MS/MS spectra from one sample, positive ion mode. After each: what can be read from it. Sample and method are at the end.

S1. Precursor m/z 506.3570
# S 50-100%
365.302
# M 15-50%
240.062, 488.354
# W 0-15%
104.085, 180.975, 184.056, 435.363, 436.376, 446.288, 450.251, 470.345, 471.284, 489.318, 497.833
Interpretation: Tentative composition C26H53NO6P+. Retention 19.8 min.
Peak formulas, by exact mass: 365.302 C23H41O3+; 240.062 C7H15NO6P+

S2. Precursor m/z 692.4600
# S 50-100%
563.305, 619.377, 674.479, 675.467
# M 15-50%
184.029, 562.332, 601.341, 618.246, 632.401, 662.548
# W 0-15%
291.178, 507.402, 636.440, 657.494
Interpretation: Tentative composition C41H62N3O6+. This scan alone may not settle the call. Retention 19.8 min.

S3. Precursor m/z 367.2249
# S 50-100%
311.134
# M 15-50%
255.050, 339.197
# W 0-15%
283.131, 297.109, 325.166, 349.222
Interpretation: Tentative composition C24H31O3+. This ion alone may not settle the call. Much of the strong signal is not assigned to this ion. Retention 19.9 min.

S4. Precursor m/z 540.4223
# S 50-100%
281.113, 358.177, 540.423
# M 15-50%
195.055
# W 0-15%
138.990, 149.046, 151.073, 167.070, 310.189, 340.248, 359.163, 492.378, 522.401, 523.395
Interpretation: Tentative composition C31H58NO6+. This scan alone may not settle the call. Much of the strong signal is not assigned to this ion. Retention 20.0 min.

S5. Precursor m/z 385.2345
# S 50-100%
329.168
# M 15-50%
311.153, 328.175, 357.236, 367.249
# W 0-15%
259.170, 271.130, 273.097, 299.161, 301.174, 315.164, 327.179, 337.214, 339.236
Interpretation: Composition C24H33O4+; not identified further. This scan alone may not settle the call. Much of the strong signal is not assigned to this ion. Retention 20.1 min.

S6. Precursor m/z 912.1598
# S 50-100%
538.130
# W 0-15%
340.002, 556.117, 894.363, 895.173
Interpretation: [M+H]+ of C27H44N7O20P3S; probably 3-Hydroxy-3-methylglutaryl-CoA, CC(O)(CC(=O)O)CC(=O)SCCNC(=O)CCNC(=O)C(O)C(C)(C)COP(=O)(O)OP(=O)(O)OCC1OC(n2cnc3c(N)ncnc32)C(O)C1OP(=O)(O)O or a near isomer. Class: Fatty Acyls. Retention 20.2 min.
Candidates for C27H44N7O20P3S [M+H]+, with the chance of each: 3-Hydroxy-3-methylglutaryl-CoA, CC(O)(CC(=O)O)CC(=O)SCCNC(=O)CCNC(=O)C(O)C(C)(C)COP(=O)(O)OP(=O)(O)OCC1OC(n2cnc3c(N)ncnc32)C(O)C1OP(=O)(O)O, p=0.21; 3-Hydroxyadipyl-CoA, CC(C)(COP(=O)(O)OP(=O)(O)OCC1OC(n2cnc3c(N)ncnc32)C(O)C1OP(=O)(O)O)C(O)C(=O)NCCC(=O)NCCSC(=O)CC(O)CCC(=O)O, p=0.04; not listed, p=0.75

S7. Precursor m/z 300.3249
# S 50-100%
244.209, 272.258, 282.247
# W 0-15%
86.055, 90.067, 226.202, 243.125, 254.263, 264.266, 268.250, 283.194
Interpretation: Composition C19H42NO+; not identified further. This scan alone may not settle the call. Much of the strong signal is not assigned to this ion. Retention 20.2 min.

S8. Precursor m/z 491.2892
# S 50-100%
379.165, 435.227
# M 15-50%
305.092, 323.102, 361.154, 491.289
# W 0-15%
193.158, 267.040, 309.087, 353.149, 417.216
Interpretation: Likely formula C28H43O5P ([M+H]+, ion C28H44O5P+). Retention 20.3 min.
Peak formulas, by exact mass: 491.289 precursor; 435.227 C24H36O5P+ (C4H8 lost); 417.216 C24H34O4P+ (C4H10O lost); 379.165 C20H28O5P+; 361.154 C20H26O4P+; 323.102 C16H20O5P+; 305.092 C16H18O4P+; 193.158 C13H21O+

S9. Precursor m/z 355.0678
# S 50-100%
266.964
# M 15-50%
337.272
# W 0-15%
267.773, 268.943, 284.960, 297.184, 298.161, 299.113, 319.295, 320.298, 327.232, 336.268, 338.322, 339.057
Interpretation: Likely siloxane background ion. This scan alone may not settle the call. Retention 20.3 min.

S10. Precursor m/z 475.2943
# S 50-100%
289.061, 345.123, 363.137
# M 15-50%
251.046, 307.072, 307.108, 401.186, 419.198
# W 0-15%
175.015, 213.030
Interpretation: Tentative composition C28H44O4P+. Much of the strong signal is not assigned to this ion. Retention 20.3 min.

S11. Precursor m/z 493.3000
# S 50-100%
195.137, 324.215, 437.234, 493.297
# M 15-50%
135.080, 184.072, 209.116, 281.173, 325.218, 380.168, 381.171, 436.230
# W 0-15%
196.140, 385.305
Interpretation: By mass alone: 135.080 C9H11O+. Retention 20.3 min.

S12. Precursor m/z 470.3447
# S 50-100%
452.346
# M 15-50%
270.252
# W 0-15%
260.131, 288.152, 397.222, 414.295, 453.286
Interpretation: Tentative composition C26H48NO6+. This scan alone may not settle the call. Much of the strong signal is not assigned to this ion. Retention 20.5 min.

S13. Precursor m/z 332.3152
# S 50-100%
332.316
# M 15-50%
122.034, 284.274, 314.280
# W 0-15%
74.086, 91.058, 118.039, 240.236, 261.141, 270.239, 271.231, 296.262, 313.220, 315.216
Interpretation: Tentative composition C19H42NO3+. This scan alone may not settle the call. Retention 20.5 min.

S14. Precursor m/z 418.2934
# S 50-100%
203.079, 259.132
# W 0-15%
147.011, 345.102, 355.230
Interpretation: Composition C25H40NO4+; not identified further. This scan alone may not settle the call. Much of the strong signal is not assigned to this ion. Retention 20.9 min.

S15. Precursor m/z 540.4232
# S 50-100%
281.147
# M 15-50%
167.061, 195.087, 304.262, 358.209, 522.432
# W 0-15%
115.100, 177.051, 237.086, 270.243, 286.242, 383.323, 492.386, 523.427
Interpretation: Tentative composition C31H58NO6+. This scan alone may not settle the call. Retention 21.0 min.

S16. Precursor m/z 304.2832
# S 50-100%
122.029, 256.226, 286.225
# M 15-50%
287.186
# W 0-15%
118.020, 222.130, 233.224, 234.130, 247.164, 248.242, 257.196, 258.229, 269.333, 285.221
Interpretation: Tentative composition C17H38NO3+. Retention 21.1 min.

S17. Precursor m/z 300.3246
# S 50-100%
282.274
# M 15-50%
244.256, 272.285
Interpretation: Composition C19H42NO+; not identified further. This scan alone may not settle the call. Much of the strong signal is not assigned to this ion. Retention 21.2 min.

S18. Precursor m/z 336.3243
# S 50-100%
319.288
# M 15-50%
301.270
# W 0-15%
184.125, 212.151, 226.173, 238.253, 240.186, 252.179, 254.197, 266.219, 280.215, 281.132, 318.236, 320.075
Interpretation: Composition C22H42NO+; not identified further. This scan alone may not settle the call. Retention 21.2 min.

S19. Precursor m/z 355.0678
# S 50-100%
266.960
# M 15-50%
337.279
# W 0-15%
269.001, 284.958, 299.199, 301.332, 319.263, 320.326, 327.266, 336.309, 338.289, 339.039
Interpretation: Likely siloxane background ion. This scan alone may not settle the call. Retention 21.3 min.

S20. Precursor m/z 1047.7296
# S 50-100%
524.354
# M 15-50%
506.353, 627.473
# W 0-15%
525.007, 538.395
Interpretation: Composition C52H109N2O14P2+; not identified further. This scan alone may not settle the call. Much of the strong signal is not assigned to this ion. Retention 21.4 min.

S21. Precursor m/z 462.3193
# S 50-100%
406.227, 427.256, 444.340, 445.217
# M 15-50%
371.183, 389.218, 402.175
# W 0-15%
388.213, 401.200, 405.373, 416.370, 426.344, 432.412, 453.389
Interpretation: Tentative composition C27H44NO5+. This scan alone may not settle the call. Much of the strong signal is not assigned to this ion. Retention 21.4 min.

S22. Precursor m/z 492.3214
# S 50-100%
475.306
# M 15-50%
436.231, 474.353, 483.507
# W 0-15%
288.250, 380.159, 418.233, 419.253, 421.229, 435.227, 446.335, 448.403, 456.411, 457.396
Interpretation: Tentative composition C28H47NO4P+. This ion alone may not settle the call. Much of the strong signal is not assigned to this ion. Retention 21.5 min.

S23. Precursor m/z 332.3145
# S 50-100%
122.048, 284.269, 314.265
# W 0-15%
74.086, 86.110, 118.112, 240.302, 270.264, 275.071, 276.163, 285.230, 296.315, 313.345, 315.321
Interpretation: Composition C19H42NO3+; not identified further. This scan alone may not settle the call. Retention 21.5 min.

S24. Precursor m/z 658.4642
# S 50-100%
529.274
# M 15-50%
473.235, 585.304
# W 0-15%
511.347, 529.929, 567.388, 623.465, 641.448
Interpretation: Composition C39H64NO7+; not identified further. This scan alone may not settle the call. Much of the strong signal is not assigned to this ion. Retention 21.7 min.

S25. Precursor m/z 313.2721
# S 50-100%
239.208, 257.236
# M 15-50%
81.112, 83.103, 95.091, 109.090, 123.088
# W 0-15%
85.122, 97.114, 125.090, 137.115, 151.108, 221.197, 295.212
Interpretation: Composition C19H37O3+; not identified further. This scan alone may not settle the call. Much of the strong signal is not assigned to this ion. Retention 21.7 min.

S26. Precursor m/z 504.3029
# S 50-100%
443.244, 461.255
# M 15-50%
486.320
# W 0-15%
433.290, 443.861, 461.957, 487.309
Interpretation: Composition C23H48NNaO7P+; not identified further. This scan alone may not settle the call. Retention 21.9 min.

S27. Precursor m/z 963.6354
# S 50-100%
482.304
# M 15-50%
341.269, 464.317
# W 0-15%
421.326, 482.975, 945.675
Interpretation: Composition C46H97N2O14P2+; not identified further. This scan alone may not settle the call. Retention 22.0 min.
Peak formulas, by exact mass: 482.304 C33H40NO2+

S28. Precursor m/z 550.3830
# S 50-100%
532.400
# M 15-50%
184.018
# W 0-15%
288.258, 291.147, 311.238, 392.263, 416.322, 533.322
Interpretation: Composition C28H57NO7P+; not identified further. This scan alone may not settle the call. Much of the strong signal is not assigned to this ion. Retention 22.0 min.

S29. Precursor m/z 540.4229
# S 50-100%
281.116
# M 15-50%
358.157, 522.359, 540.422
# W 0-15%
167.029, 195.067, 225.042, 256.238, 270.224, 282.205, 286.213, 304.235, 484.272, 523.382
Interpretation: Tentative composition C31H58NO6+. This scan alone may not settle the call. Retention 22.1 min.

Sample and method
Source: Homo sapiens
Acquired on: LTQ Orbitrap Velos
Study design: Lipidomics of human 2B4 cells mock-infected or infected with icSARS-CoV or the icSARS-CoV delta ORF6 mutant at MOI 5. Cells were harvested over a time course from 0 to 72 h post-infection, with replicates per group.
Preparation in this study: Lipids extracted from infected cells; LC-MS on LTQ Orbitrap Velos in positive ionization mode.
Dose: MOI 5
Treatment: icSARS-CoV infection
Material: cells
Method: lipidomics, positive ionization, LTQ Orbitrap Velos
Time: 0 h post-infection
Strain: 2B4
Dataset: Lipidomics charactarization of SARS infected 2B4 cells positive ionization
Tags: proteomics
Accession: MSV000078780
